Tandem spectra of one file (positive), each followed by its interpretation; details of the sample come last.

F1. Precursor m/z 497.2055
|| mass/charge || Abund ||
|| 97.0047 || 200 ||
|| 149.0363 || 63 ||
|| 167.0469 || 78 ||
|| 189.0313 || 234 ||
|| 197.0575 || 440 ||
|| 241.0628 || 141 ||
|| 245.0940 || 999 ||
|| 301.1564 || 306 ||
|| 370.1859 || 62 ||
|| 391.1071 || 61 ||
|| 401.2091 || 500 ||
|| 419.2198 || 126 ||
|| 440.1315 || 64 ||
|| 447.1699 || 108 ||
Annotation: Probably not a sample metabolite as such: calcium adduct ion, CaC18H39N3O8S+. (p = 0.51). RT 4.4 min.

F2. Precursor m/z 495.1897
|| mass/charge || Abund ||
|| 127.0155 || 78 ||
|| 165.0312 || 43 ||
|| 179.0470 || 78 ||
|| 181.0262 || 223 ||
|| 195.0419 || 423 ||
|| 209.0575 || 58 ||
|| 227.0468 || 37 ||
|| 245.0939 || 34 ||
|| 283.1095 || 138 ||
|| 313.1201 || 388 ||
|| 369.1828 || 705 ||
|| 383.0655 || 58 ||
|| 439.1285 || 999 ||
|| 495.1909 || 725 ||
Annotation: Losses from the precursor: C4H8 to 439.1285. Formula candidates: C21H37O9P2+ (100% of fragment height). If right, neutral C21H36O9P2, [M+H]+. Under C21H37O9P2+: fragments: 439.1285 C17H29O9P2+, 383.0655 C13H21O9P2+, 369.1828 C19H30O5P+, 313.1201 C15H22O5P+, 283.1095 C14H20O4P+, 209.0575 C7H14O5P+, 195.0419 C6H12O5P+, 181.0262 C5H10O5P+, 179.0470 C6H12O4P+, 165.0312 C5H10O4P+, 127.0155 C2H8O4P+. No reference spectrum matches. RT 4.4 min.

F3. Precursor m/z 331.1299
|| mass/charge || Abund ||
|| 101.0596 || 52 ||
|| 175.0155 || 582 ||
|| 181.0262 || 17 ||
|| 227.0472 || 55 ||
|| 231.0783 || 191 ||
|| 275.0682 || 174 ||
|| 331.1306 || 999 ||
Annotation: Tentative composition C15H24O6P+. (p = 0.50). RT 4.5 min.
Chance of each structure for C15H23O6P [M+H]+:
CCCCOP(=O)(OCC1(CO)COC1)Oc1ccccc1 (in silico), p=15%
not listed, p=85%
Assigned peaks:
101.0596 C5H9O2+
175.0155 C6H8O4P+
227.0472 C10H12O4P+
231.0783 C10H16O4P+
275.0682 C11H16O6P+
331.1306 C15H24O6P+ precursor

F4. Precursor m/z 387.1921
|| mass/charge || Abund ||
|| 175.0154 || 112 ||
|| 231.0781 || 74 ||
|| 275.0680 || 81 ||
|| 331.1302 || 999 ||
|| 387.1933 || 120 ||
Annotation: Tentative composition C22H23N6O+. Possibly formed in the source. (p = 0.66). RT 4.6 min.
Assigned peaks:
331.1302 C18H15N6O+
387.1933 C22H23N6O+ precursor

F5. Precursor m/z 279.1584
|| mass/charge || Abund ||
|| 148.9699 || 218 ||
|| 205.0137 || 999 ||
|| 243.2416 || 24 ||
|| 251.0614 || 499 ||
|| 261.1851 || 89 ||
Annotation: The ion is C16H23O4+. This scan alone may not settle the call. Some main peaks are unassigned, so the spectrum may be mixed. RT 4.7 min.

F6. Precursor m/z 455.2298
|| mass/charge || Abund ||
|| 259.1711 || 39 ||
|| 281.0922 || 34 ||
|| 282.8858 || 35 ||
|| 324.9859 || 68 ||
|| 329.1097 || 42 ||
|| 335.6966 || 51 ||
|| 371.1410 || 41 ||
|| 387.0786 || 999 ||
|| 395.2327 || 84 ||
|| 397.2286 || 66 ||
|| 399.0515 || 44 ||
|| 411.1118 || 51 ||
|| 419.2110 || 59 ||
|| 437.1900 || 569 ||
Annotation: Tentative composition C25H27N8O+. This scan alone may not settle the call. Some main peaks are unassigned, so the spectrum may be mixed. RT 4.8 min.

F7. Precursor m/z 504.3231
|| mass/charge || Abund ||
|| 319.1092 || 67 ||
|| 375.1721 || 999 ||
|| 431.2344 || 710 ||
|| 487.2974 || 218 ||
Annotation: Tentative composition C29H47NO4P+. (p = 0.59). RT 4.8 min.
Chance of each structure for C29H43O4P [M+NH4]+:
CC(C)(C)c1cc2c(c(C(C)(C)C)c1)OP(=O)(O)Oc1c(cc(C(C)(C)C)cc1C(C)(C)C)C2, p=47%
not listed, p=53%
Assigned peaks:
319.1092 C17H20O4P+
375.1721 C21H28O4P+
431.2344 C25H36O4P+
487.2974 C29H44O4P+

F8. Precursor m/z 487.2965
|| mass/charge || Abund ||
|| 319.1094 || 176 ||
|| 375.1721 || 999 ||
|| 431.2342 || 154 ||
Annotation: [M+H]+ of C29H43O4P; best candidate, uncertain: CC(C)(C)c1cc2c(c(C(C)(C)C)c1)OP(=O)(O)Oc1c(cc(C(C)(C)C)cc1C(C)(C)C)C2. Class: Organic phosphoric acids and derivatives. (p = 0.54). RT 4.8 min.
Chance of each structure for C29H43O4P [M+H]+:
CC(C)(C)c1cc2c(c(C(C)(C)C)c1)OP(=O)(O)Oc1c(cc(C(C)(C)C)cc1C(C)(C)C)C2, p=54%
CC(C)(C)c1ccc2c(C(C)(C)C)c1Cc1c(C(C)(C)C)ccc(c1C(C)(C)C)OP(=O)(O)O2, p=4%
COP1(=O)Oc2c(cc(C(C)(C)C)cc2C(C)(C)C)-c2cc(C(C)(C)C)cc(C(C)(C)C)c2O1, p=4%
CC(C)(C)c1cc2c(c(C(C)(C)C)c1)Cc1c(cc(C(C)(C)C)cc1C(C)(C)C)OP(=O)(O)O2, p=4%
not listed, p=34%
Assigned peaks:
319.1094 C17H20O4P+
375.1721 C21H28O4P+
431.2342 C25H36O4P+

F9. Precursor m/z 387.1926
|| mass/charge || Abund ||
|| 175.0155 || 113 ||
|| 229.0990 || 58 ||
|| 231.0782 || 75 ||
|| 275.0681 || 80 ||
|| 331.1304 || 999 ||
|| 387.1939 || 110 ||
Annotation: Losses from the precursor: C4H8 to 331.1304. Formula candidates: C19H32O6P+ (100% of fragment height). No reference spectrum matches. RT 5.0 min.

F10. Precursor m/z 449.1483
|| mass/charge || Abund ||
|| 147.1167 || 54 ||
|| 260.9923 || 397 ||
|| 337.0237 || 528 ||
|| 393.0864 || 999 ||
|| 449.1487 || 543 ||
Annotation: Losses from the precursor: C4H8 to 393.0864. Small ions: 147.1167 C11H15+. Formula candidates: C19H31O8P2+ (100% of fragment height). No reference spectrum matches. RT 5.1 min.

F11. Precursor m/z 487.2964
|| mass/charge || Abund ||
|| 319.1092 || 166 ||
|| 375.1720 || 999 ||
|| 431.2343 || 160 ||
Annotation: [M+H]+ of C29H43O4P; best candidate, uncertain: CC(C)(C)c1cc2c(c(C(C)(C)C)c1)OP(=O)(O)Oc1c(cc(C(C)(C)C)cc1C(C)(C)C)C2. Class: Organic phosphoric acids and derivatives. (p = 0.54). RT 5.3 min.
Chance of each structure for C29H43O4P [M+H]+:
CC(C)(C)c1cc2c(c(C(C)(C)C)c1)OP(=O)(O)Oc1c(cc(C(C)(C)C)cc1C(C)(C)C)C2, p=54%
CC(C)(C)c1ccc2c(C(C)(C)C)c1Cc1c(C(C)(C)C)ccc(c1C(C)(C)C)OP(=O)(O)O2, p=4%
COP1(=O)Oc2c(cc(C(C)(C)C)cc2C(C)(C)C)-c2cc(C(C)(C)C)cc(C(C)(C)C)c2O1, p=4%
CC(C)(C)c1cc2c(c(C(C)(C)C)c1)Cc1c(cc(C(C)(C)C)cc1C(C)(C)C)OP(=O)(O)O2, p=4%
not listed, p=34%
Assigned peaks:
319.1092 C17H20O4P+
375.1720 C21H28O4P+
431.2343 C25H36O4P+

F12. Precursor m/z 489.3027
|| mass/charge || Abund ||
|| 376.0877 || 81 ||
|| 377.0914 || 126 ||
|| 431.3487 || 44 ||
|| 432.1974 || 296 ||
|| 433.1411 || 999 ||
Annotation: Tentative composition C29H44O4P+. What was isolated is the M+2 isotope of that ion. RT 5.5 min.

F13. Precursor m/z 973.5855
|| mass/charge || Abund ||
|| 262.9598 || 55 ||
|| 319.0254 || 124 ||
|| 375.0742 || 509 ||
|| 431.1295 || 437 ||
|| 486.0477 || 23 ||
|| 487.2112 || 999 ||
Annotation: Tentative composition C58H87O8P2+. Another ion of the same compound would help confirm this. RT 5.5 min.

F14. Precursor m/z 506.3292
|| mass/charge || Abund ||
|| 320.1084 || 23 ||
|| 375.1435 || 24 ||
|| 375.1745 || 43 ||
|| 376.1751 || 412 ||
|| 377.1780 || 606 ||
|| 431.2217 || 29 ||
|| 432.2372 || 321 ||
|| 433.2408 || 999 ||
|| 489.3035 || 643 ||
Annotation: Losses from the precursor: NH3 to 489.3035. Formula candidates: C29H48NO4S+ (54% of fragment height). Under C29H48NO4S+: peaks explained: 489.3035 C29H45O4S+, 433.2408 C25H37O4S+, 377.1780 C21H29O4S+. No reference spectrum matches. RT 5.6 min.

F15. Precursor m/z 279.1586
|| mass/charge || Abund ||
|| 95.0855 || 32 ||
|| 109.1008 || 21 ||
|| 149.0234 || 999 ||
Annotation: Tentatively Dibutyl phthalate, CCCCOC(=O)c1ccccc1C(=O)OCCCC or a related isomer (C16H22O4, [M+H]+). (p = 0.52). RT 5.8 min.
Chance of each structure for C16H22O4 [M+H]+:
Dibutyl phthalate, CCCCOC(=O)c1ccccc1C(=O)OCCCC, p=52%
Diisobutyl phthalate, CC(C)COC(=O)c1ccccc1C(=O)OCC(C)C, p=7%
MEHP, CCCCC(CC)COC(=O)c1ccccc1C(=O)O, p=5%
not listed, p=36%
Assigned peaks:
149.0234 C8H5O3+

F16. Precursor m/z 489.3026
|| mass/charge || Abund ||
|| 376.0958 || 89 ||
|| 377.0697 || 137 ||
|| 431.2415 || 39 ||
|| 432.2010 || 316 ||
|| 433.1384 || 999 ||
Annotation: Tentative composition C29H44O4P+. What was isolated is the M+2 isotope of that ion. RT 5.8 min.

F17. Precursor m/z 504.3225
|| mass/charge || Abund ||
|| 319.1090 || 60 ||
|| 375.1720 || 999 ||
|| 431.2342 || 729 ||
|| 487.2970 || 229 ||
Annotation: Tentative composition C29H47NO4P+. (p = 0.59). RT 5.9 min.
Chance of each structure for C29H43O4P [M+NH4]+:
CC(C)(C)c1cc2c(c(C(C)(C)C)c1)OP(=O)(O)Oc1c(cc(C(C)(C)C)cc1C(C)(C)C)C2, p=47%
not listed, p=53%
Assigned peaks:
319.1090 C17H20O4P+
375.1720 C21H28O4P+
431.2342 C25H36O4P+
487.2970 C29H44O4P+

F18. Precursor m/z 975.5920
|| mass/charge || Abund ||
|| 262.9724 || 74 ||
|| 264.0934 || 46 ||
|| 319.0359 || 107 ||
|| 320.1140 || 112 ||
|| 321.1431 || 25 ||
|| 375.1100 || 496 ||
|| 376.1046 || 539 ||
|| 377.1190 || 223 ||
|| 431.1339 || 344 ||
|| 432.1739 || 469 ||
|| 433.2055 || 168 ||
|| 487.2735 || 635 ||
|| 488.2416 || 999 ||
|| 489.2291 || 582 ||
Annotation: Tentative composition C58H87O8P2+. What was isolated is the M+2 isotope of that ion. RT 6.0 min.

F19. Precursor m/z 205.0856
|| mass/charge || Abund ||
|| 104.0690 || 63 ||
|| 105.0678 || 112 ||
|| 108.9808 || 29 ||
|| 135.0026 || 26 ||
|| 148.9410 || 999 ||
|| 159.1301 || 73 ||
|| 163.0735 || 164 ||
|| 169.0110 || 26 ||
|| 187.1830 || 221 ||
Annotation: Tentative composition C12H13O3+. This scan alone may not settle the call. Some main peaks are unassigned, so the spectrum may be mixed. RT 6.2 min.

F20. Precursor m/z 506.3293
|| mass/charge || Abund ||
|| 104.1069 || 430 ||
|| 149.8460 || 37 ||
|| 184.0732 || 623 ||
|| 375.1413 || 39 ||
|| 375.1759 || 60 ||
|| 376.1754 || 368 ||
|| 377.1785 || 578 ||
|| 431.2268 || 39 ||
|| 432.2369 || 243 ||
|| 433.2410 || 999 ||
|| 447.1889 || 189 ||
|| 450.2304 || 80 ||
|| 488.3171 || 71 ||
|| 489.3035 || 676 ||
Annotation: Losses from the precursor: NH3 to 489.3035. Formula candidates: C29H48NO4S+ (56% of fragment height); C23H49NNaO9+ (52% of fragment height). Under C29H48NO4S+: fragments: 489.3035 C29H45O4S+, 488.3171 C29H46NO3S+, 433.2410 C25H37O4S+, 377.1785 C21H29O4S+, 104.1069 C5H14NO+. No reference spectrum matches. RT 6.2 min.

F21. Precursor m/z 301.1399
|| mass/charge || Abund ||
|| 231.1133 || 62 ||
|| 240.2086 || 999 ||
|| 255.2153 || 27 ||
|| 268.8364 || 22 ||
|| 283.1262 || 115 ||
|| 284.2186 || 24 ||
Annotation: The ion is C16H22NaO4+. Another ion of the same compound would help confirm this. RT 6.2 min.

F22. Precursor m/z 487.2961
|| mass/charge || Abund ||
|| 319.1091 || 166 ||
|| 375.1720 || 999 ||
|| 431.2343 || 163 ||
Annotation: [M+H]+ of C29H43O4P; best candidate, uncertain: CC(C)(C)c1cc2c(c(C(C)(C)C)c1)OP(=O)(O)Oc1c(cc(C(C)(C)C)cc1C(C)(C)C)C2. Class: Organic phosphoric acids and derivatives. (p = 0.54). RT 6.3 min.
Chance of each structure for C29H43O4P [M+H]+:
CC(C)(C)c1cc2c(c(C(C)(C)C)c1)OP(=O)(O)Oc1c(cc(C(C)(C)C)cc1C(C)(C)C)C2, p=54%
CC(C)(C)c1ccc2c(C(C)(C)C)c1Cc1c(C(C)(C)C)ccc(c1C(C)(C)C)OP(=O)(O)O2, p=4%
COP1(=O)Oc2c(cc(C(C)(C)C)cc2C(C)(C)C)-c2cc(C(C)(C)C)cc(C(C)(C)C)c2O1, p=4%
CC(C)(C)c1cc2c(c(C(C)(C)C)c1)Cc1c(cc(C(C)(C)C)cc1C(C)(C)C)OP(=O)(O)O2, p=4%
not listed, p=34%
Assigned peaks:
319.1091 C17H20O4P+
375.1720 C21H28O4P+
431.2343 C25H36O4P+

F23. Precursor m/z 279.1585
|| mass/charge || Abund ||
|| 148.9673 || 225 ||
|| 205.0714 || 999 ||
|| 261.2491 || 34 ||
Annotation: Tentative composition C16H23O4+. Some main peaks are unassigned, so the spectrum may be mixed. RT 6.3 min.

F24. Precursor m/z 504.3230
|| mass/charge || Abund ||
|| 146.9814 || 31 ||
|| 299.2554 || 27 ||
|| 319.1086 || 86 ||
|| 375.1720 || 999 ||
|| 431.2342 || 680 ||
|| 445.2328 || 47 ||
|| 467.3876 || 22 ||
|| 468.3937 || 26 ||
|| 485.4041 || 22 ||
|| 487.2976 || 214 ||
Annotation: Tentative composition C29H47NO4P+. (p = 0.59). RT 6.4 min.
Chance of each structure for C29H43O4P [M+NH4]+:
CC(C)(C)c1cc2c(c(C(C)(C)C)c1)OP(=O)(O)Oc1c(cc(C(C)(C)C)cc1C(C)(C)C)C2, p=47%
not listed, p=53%
Assigned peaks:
319.1086 C17H20O4P+
375.1720 C21H28O4P+
431.2342 C25H36O4P+
487.2976 C29H44O4P+

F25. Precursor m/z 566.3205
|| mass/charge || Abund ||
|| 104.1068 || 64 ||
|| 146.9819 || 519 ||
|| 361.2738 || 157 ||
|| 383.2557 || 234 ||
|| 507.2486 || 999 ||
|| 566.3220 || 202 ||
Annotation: Likely the lipid LPC 20:4 (C28H50NO7P, [M+Na]+). (p = 0.86). RT 6.5 min.
Assigned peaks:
104.1068 C5H14NO+
146.9819 C2H5NaO4P+
361.2738 C23H37O3+
507.2486 C25H41NaO7P+
566.3220 C28H50NNaO7P+ precursor

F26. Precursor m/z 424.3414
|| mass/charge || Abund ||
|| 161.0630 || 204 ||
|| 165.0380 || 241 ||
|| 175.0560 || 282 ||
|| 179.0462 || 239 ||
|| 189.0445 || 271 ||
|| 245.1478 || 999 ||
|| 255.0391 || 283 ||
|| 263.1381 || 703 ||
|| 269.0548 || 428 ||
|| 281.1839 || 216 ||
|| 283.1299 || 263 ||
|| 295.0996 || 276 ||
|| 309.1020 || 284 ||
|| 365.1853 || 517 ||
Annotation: Tentative composition C25H46NO4+. This scan alone may not settle the call. RT 6.6 min.

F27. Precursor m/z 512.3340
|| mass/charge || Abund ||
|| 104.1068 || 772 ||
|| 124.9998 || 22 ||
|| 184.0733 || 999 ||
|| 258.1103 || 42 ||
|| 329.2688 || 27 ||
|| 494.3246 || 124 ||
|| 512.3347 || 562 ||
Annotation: A weak lead: LPC 16:0;O, C24H50NO8P, [M+H]+. (p = 0.97). RT 6.7 min.
Assigned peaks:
104.1068 C5H14NO+
184.0733 C5H15NO4P+
258.1103 C8H21NO6P+
494.3246 C24H49NO7P+
512.3347 C24H51NO8P+ precursor

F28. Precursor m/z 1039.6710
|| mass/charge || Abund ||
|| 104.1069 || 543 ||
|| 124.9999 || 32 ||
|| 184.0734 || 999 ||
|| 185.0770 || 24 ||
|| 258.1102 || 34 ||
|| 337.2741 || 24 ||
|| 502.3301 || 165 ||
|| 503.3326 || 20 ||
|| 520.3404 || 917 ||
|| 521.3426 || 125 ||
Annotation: Tentative composition C52H101N2O14P2+. (p = 0.84). RT 6.8 min.
Assigned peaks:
104.1069 C5H14NO+
184.0734 C5H15NO4P+

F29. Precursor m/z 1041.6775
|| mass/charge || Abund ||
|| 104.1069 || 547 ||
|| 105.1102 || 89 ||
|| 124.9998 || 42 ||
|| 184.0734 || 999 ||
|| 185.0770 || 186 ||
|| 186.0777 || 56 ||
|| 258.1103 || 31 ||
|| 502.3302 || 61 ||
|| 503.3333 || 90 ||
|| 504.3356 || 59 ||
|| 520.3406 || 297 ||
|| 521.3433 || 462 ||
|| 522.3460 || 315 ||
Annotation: Tentative composition C52H101N2O14P2+. What was isolated is the M+2 isotope of that ion. (p = 0.78). RT 6.8 min.

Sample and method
Species: Homo sapiens
Mass spectrometer: LTQ Velos ETD
Clinical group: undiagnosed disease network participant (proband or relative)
Method: LC-MS/MS lipidomics positive mode
Material: blood plasma
Study: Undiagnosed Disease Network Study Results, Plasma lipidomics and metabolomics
